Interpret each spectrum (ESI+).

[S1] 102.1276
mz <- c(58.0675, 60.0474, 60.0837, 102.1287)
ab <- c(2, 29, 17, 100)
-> Tentative composition C6H16N+. RT 0.9 min.

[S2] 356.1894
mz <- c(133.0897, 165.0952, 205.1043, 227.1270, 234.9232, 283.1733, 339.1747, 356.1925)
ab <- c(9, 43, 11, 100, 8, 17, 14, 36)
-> Ranked ion formulas (unconfirmed): C18H30NO4S+ (score 0.19, explains 81%). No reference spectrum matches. RT 0.8 min.

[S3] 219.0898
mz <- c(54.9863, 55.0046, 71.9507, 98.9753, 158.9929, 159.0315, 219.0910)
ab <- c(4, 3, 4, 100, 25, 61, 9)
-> Likely metal adduct ion. RT 1.0 min.

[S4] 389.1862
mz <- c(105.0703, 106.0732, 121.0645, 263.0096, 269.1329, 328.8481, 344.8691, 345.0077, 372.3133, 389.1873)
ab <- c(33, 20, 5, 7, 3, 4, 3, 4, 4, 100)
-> Tentative composition C22H27O6+. What was isolated is the M+2 isotope of that ion. RT 0.6 min.

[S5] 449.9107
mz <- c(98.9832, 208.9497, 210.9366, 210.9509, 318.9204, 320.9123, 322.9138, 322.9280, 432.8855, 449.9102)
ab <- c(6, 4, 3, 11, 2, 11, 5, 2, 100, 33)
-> Likely inorganic or metal-containing ion. RT 0.8 min.

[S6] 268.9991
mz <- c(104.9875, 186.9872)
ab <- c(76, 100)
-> Likely inorganic or metal-containing ion. RT 0.3 min.

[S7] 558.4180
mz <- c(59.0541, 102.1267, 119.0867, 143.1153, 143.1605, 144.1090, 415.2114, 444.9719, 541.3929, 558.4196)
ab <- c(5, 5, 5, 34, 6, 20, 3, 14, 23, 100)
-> Tentative composition C27H60NO10+. A better scan would help confirm this. RT 0.7 min.

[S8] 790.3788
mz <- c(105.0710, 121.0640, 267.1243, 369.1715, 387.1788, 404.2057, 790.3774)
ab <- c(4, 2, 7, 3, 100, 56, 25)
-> Tentative composition C44H56NO12+. Another ion of the same compound would help confirm this. RT 0.5 min.
Annotated peaks: 790.3774: C44H56NO12+ (precursor) | 404.2057: C22H30NO6+ | 387.1788: C22H27O6+ | 267.1243: C14H19O5+ | 105.0710: C8H9+

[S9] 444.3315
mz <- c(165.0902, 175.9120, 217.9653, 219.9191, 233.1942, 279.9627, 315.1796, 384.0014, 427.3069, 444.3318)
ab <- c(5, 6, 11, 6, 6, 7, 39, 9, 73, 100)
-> [M+NH4]+ of C24H42O6; best candidate, uncertain: CC(C)(C)CC(C)(C)c1ccc(OCCOCCOCCOCCOCCO)cc1. Likely class: Benzene and substituted derivatives. A better scan would help confirm this. RT 1.1 min.
Annotated peaks: 444.3318: C24H46NO6+ (precursor) | 427.3069: C24H43O6+ loss of NH3 | 315.1796: C16H27O6+ | 165.0902: C10H13O2+
Structure candidates for C24H42O6 [M+NH4]+, most likely first: CC(C)(C)CC(C)(C)c1ccc(OCCOCCOCCOCCOCCO)cc1: 0.68 | CCCCCC(C)(C)c1ccc(OCCOCCOCCOCCOCCO)cc1: 0.03 | none of these: 0.29

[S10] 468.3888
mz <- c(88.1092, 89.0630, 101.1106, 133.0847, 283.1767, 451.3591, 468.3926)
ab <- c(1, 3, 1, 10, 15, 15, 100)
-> Tentative composition C24H54NO7+. The call may need more than this one scan. RT 0.8 min.

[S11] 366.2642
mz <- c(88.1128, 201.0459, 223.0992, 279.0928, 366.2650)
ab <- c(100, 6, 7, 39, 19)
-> Tentative composition C21H36NO4+. A better scan would help confirm this. RT 1.1 min.
Annotated peaks: 366.2650: C21H36NO4+ (precursor) | 88.1128: C5H14N+

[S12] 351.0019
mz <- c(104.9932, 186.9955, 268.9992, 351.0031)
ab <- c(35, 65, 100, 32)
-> Likely salt cluster ion: C8H12O8Na5+. RT 0.4 min.

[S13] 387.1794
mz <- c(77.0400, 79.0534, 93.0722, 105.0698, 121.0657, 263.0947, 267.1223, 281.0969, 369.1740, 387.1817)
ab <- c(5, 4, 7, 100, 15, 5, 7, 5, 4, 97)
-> Likely formula C22H26O6 ([M+H]+, ion C22H27O6+). RT 0.6 min.
Annotated peaks: 387.1817: C22H27O6+ (precursor) | 267.1223: C14H19O5+ | 121.0657: C8H9O+ | 105.0698: C8H9+ | 79.0534: C6H7+
Structure candidates for C22H26O6 [M+H]+, most likely first: Cc1ccc(C2OC3COC(c4ccc(C)cc4)OC3C(C(O)CO)O2)cc1: 0.51 | Cc1ccc(C2OCC(C3OC(c4ccc(C)cc4)OC3C(O)CO)O2)cc1: 0.05 | Cc1ccc(C2OCC(C(O)C(O)C3COC(c4ccc(C)cc4)O3)O2)cc1: 0.04 | none of these: 0.40

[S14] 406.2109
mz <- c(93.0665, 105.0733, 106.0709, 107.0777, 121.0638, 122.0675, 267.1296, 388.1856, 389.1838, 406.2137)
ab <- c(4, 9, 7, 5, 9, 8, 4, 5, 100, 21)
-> Mass differences fit NH3 to 389.1838. Formula: undetermined. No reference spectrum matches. RT 0.5 min.

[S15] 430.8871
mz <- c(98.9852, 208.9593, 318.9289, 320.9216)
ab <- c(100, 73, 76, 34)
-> Likely inorganic or metal-containing ion. A better scan would help confirm this. RT 0.8 min.

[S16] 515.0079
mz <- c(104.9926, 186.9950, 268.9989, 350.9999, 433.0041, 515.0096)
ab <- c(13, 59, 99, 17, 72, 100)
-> Likely salt cluster ion: C12H18O12Na7+. RT 0.4 min.

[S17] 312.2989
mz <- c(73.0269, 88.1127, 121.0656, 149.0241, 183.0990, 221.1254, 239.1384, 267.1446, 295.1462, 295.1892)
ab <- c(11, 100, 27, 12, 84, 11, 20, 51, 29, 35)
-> Fragments with one fitting formula: 88.1127 C5H14N+. Formula: undetermined. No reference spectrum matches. RT 0.7 min.

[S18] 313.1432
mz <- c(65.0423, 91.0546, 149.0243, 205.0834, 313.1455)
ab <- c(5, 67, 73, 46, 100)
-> Likely Benzyl butyl phthalate, CCCCOC(=O)c1ccccc1C(=O)OCc1ccccc1 or a close isomer (C19H20O4, [M+H]+). RT 1.0 min.
Annotated peaks: 313.1455: C19H21O4+ (precursor) | 149.0243: C8H5O3+ | 91.0546: C7H7+
Structure candidates for C19H20O4 [M+H]+, most likely first: Benzyl butyl phthalate, CCCCOC(=O)c1ccccc1C(=O)OCc1ccccc1: 0.45 | none of these: 0.55

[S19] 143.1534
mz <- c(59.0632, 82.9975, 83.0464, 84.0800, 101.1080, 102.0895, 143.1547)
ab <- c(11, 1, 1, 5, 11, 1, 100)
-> Likely formula C8H18N2 ([M+H]+, ion C8H19N2+). Likely class: Organonitrogen compounds. RT 0.8 min.
Annotated peaks: 143.1547: C8H19N2+ (precursor) | 101.1080: C5H13N2+ loss of C3H6 | 84.0800: C5H10N+ loss of C3H9N
Structure candidates for C8H18N2 [M+H]+, most likely first: N,N'-di(propan-2-yl)ethene-1,2-diamine, CC(C)NC=CNC(C)C: 0.06 | N,N'-di(propan-2-yl)ethanimidamide, CC(=NC(C)C)NC(C)C: 0.06 | none of these: 0.88

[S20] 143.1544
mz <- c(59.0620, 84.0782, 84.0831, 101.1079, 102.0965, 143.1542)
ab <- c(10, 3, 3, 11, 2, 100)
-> Likely formula C8H18N2 ([M+H]+, ion C8H19N2+). RT 1.1 min.

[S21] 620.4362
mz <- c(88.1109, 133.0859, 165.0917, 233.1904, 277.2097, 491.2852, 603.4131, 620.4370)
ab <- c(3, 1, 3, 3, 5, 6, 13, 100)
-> Mass differences fit NH3 to 603.4131. Fragments with one fitting formula: 88.1109 C5H14N+. Formula: undetermined. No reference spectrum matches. RT 1.1 min.

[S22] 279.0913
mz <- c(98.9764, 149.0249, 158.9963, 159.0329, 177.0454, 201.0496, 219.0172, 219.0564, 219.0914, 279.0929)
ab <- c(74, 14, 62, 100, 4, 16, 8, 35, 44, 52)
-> Likely metal adduct ion. RT 0.8 min.

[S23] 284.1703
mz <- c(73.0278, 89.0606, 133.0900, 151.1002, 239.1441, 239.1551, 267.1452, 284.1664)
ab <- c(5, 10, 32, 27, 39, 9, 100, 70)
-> Mass differences fit NH3 to 267.1452. Fragments with one fitting formula: 89.0606 C4H9O2+. Formula: undetermined. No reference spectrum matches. RT 0.9 min.

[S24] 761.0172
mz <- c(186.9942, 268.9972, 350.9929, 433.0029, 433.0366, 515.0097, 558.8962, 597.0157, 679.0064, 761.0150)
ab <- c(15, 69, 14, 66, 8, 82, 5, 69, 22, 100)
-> Likely salt cluster ion: C18H27O18Na10+. RT 0.4 min.

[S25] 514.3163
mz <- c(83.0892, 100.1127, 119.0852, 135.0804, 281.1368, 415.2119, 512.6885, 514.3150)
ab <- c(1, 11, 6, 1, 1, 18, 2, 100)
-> Fragments with one fitting formula: 119.0852 C9H11+, 100.1127 C6H14N+. Ranked ion formulas (unconfirmed): C30H44NO6+ (score 0.36, explains 86%). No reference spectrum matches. RT 0.7 min.

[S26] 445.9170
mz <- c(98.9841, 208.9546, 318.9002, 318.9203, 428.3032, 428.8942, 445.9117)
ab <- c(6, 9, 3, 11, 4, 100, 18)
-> Likely Tris(1,3-dichloro-2-propyl) phosphate, O=P(OC(CCl)CCl)(OC(CCl)CCl)OC(CCl)CCl (C9H15Cl6O4P, [M+NH4]+). Likely class: Organic phosphoric acids and derivatives. RT 0.8 min.
Annotated peaks: 428.8942: C9H16Cl6O4P+ loss of NH3
Structure candidates for C9H15Cl6O4P [M+NH4]+, most likely first: Tris(1,3-dichloro-2-propyl) phosphate, O=P(OC(CCl)CCl)(OC(CCl)CCl)OC(CCl)CCl: 0.73 | tris(2,3-dichloropropyl) phosphate, O=P(OCC(Cl)CCl)(OCC(Cl)CCl)OCC(Cl)CCl: 0.07 | none of these: 0.20

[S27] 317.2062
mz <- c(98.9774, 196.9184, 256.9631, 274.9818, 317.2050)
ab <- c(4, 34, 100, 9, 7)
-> Tentative composition C18H30NaO3+. Another ion of the same compound would help confirm this. Some main peaks are unassigned, so the spectrum may be mixed. RT 0.9 min.

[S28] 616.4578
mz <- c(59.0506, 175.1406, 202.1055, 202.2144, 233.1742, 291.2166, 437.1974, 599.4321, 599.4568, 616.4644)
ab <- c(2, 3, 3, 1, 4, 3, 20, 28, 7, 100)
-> Tentative composition C30H66NO11+. A better scan would help confirm this. RT 0.6 min.

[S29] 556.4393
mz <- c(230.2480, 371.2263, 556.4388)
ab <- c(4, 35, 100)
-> Likely Octaethylene glycol monododecyl ether, CCCCCCCCCCCCOCCOCCOCCOCCOCCOCCOCCOCCO or a close isomer (C28H58O9, [M+NH4]+). A better scan would help confirm this. RT 1.0 min.
Annotated peaks: 556.4388: C28H62NO9+ (precursor) | 371.2263: C16H35O9+ | 230.2480: C14H32NO+
Structure candidates for C28H58O9 [M+NH4]+, most likely first: Octaethylene glycol monododecyl ether, CCCCCCCCCCCCOCCOCCOCCOCCOCCOCCOCCOCCO: 0.74 | none of these: 0.26

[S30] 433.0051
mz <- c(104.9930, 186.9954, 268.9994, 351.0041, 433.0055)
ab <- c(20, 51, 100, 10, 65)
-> Likely salt cluster ion: C10H15O10Na6+. RT 0.4 min.

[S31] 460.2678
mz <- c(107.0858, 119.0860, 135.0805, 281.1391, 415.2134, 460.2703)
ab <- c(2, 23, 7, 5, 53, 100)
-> Tentative composition C26H38NO6+. RT 0.7 min.
Annotated peaks: 460.2703: C26H38NO6+ (precursor) | 415.2134: C24H31O6+ loss of C2H7N | 281.1391: C15H21O5+ | 135.0805: C9H11O+ | 119.0860: C9H11+

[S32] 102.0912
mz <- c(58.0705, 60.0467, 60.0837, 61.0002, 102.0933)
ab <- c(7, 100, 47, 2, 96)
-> Tentative composition C5H12NO+. RT 1.2 min.

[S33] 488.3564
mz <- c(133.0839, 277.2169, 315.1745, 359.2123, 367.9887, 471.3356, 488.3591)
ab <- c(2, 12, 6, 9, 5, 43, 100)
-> Tentative composition C26H50NO7+. The call may need more than this one scan. RT 1.1 min.
Annotated peaks: 488.3591: C26H50NO7+ (precursor) | 471.3356: C26H47O7+ loss of NH3
Structure candidates for C26H46O7 [M+NH4]+, most likely first: CC(C)(C)CC(C)(C)c1ccc(OCCOCCOCCOCCOCCOCCO)cc1: 0.33 | none of these: 0.67

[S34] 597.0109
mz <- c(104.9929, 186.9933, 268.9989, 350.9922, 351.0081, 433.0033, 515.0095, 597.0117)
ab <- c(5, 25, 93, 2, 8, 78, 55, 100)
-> Likely salt cluster ion: C14H21O14Na8+. RT 0.4 min.

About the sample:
Study design: Study of how chronic exercise training and an acute exercise session affect metabolic risk factors and adipose tissue in overweight adults. Adipose tissue was sampled before and one hour after a 1 h exercise session. Pooled plasma, lipid standards and experiment pools serve as controls.
Run details: run type: standard; method: QTOF positive mode; material: lipid standards
Project: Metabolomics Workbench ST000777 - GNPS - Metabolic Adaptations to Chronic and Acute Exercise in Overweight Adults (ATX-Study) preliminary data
Tags: Metabolomics Workbench, ST000777, MS analysis
Repository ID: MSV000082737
